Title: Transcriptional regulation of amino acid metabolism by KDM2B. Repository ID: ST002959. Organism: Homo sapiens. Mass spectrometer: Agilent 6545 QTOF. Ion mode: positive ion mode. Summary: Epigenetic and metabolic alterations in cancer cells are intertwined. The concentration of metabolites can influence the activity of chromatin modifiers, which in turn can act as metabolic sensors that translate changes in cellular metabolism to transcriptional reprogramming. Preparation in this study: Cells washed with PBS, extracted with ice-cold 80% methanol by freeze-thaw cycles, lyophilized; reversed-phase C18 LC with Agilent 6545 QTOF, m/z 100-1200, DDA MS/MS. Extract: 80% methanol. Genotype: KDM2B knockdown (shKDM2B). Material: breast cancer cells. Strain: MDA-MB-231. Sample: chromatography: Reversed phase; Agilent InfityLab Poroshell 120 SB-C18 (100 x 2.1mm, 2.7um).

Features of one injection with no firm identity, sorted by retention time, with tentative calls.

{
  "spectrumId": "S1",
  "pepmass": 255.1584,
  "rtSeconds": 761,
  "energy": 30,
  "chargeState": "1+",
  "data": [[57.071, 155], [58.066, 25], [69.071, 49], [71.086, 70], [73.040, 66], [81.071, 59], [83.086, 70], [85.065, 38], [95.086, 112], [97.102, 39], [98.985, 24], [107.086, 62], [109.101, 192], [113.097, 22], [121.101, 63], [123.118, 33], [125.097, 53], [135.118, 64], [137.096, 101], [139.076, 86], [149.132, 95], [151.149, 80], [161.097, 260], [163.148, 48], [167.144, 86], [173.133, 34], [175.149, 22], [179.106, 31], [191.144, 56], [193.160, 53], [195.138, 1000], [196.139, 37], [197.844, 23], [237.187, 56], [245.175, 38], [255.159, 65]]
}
Neutral losses: C2H4O2 to 195.138, C6H10O4 to 109.101. Likely formula C14H22O4 ([M+H]+, ion C14H23O4+).

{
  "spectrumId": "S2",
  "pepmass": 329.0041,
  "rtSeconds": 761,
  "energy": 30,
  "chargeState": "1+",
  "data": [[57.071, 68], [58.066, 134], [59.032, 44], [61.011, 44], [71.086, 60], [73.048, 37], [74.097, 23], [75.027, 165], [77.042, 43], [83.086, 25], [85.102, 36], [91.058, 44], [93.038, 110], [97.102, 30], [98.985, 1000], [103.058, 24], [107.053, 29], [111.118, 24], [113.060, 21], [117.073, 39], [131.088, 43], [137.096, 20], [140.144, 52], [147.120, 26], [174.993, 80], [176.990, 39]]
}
Fragments with one fitting formula: 71.086 C5H11+. The spectrum may be mixed.

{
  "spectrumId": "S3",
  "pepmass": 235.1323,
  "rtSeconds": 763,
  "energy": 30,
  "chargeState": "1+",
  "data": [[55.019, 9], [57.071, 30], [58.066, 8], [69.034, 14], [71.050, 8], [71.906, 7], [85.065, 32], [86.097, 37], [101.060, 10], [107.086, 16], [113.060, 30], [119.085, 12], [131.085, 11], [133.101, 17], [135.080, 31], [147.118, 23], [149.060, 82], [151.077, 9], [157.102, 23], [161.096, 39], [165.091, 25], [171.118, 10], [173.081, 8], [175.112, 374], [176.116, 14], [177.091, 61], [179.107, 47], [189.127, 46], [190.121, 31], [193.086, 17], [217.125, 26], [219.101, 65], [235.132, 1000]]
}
Neutral losses: C2H4O2 to 175.112. Fragments with one fitting formula: 113.060 C6H9O2+, 86.097 C5H12N+, 85.065 C5H9O+.

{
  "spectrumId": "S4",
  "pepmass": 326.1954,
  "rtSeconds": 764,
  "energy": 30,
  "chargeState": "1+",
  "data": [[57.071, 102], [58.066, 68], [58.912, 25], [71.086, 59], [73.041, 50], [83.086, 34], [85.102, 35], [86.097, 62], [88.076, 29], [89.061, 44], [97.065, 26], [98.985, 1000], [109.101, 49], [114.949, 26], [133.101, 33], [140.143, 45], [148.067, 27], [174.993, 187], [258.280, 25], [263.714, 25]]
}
Fragments with one fitting formula: 86.097 C5H12N+, 71.086 C5H11+.

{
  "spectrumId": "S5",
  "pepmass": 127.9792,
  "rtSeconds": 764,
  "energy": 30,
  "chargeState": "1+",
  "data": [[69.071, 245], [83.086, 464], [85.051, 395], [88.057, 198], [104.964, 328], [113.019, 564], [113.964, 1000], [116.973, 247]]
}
Reads as iron adduct ion (FeC3H6NO+). This scan alone may not settle the call.

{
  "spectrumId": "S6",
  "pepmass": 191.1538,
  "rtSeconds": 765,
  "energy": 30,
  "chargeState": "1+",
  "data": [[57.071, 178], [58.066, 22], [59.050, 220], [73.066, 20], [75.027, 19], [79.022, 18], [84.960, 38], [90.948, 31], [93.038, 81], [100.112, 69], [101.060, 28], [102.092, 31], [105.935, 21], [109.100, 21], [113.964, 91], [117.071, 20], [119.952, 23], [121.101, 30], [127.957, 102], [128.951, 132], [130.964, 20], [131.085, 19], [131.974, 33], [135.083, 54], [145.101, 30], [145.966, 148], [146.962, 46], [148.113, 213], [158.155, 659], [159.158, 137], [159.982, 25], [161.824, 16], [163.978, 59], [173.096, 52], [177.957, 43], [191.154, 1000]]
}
Fragments with one fitting formula: 158.155 C9H20NO+, 148.113 C10H14N+, 100.112 C6H14N+.

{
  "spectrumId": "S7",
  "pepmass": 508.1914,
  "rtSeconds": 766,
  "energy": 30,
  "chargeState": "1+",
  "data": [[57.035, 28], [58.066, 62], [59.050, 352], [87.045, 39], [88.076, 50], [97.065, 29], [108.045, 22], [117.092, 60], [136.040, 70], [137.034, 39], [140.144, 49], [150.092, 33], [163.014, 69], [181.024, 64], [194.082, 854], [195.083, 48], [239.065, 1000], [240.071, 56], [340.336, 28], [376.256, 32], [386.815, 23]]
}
Fragments with one fitting formula: 117.092 C6H13O2+, 59.050 C3H7O+.

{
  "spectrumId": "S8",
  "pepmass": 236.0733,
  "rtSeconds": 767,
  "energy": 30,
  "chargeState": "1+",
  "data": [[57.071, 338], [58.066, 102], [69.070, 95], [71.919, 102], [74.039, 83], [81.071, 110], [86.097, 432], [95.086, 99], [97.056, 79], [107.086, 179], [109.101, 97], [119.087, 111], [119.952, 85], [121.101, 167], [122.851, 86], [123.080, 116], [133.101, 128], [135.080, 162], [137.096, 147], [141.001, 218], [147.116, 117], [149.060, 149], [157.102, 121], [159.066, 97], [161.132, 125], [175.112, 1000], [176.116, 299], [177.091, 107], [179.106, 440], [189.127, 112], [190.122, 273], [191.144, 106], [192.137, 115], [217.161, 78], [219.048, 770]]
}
Neutral losses: NH3 to 219.048. Ion formula probably C12H14NO2S+. This scan alone may not settle the call.

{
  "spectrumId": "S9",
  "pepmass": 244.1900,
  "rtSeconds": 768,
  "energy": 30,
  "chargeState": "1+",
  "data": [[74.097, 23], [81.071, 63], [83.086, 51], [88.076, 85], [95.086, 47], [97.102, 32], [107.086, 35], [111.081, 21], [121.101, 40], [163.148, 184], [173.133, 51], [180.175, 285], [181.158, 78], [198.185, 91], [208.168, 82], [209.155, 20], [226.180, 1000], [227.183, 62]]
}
Neutral losses: H2O to 226.180, CH2O2 + H2O to 180.175. Likely formula C13H25NO3 ([M+H]+, ion C13H26NO3+).

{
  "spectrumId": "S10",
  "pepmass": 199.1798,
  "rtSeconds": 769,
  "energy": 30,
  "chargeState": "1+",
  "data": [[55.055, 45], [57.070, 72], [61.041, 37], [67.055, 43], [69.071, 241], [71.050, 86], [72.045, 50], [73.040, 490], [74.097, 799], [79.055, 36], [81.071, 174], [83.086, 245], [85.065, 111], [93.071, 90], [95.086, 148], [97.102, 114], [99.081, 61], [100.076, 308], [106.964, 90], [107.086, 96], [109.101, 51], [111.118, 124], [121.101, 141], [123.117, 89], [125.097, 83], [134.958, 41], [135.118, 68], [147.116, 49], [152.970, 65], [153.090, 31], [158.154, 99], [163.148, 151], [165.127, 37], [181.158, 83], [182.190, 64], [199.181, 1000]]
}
Likely formula C11H22N2O ([M+H]+, ion C11H23N2O+).
Structure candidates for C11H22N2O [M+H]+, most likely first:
  3-cyclohexyl-1,1-diethylurea, CCN(CC)C(=O)NC1CCCCC1, p=10%
  none of these, p=90%

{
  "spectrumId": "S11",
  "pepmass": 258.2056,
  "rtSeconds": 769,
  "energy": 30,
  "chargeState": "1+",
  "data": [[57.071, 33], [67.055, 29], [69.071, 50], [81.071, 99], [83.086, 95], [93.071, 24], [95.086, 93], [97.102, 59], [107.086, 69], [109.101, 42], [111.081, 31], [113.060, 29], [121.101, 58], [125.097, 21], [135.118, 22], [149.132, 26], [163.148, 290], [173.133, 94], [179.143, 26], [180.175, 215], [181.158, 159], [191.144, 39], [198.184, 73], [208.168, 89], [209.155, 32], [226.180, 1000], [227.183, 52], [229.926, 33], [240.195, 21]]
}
Neutral losses: CH4O to 226.180. Likely formula C14H27NO3 ([M+H]+, ion C14H28NO3+).

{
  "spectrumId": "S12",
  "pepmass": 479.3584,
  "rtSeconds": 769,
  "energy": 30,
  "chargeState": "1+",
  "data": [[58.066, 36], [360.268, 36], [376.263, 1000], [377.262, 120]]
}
Ranked ion formulas (unconfirmed): C26H47N4O4+ 0.34.

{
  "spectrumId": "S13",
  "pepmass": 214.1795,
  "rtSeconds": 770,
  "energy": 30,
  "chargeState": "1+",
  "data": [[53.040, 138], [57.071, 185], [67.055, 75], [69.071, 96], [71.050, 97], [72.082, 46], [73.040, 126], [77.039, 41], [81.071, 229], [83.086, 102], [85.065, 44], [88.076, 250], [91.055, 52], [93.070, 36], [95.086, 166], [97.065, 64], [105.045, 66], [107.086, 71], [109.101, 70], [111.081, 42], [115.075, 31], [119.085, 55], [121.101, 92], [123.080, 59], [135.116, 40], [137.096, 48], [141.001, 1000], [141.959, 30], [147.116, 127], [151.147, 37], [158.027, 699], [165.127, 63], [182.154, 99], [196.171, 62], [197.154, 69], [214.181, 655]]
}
The ion is C12H24NO2+.

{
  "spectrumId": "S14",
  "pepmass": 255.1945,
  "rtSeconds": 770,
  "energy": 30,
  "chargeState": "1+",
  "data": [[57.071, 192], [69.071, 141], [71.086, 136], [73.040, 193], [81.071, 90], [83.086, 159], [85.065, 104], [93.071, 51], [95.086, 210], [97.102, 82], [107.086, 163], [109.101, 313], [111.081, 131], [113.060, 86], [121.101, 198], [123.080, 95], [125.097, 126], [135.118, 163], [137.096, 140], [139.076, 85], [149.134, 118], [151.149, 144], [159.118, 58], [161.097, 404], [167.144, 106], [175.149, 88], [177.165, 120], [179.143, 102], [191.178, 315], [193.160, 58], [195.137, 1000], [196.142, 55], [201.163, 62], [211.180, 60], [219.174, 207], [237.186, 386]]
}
Neutral losses: H2O to 237.186, 2 H2O to 219.174. Likely formula C15H26O3 ([M+H]+, ion C15H27O3+).

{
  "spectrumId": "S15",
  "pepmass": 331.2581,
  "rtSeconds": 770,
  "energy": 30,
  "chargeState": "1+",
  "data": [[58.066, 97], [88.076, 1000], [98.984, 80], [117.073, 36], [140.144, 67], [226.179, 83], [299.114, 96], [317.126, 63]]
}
Fragments with one fitting formula: 140.144 C9H18N+, 88.076 C4H10NO+. Ranked ion formulas (unconfirmed): C17H35N2O4+ 0.26.
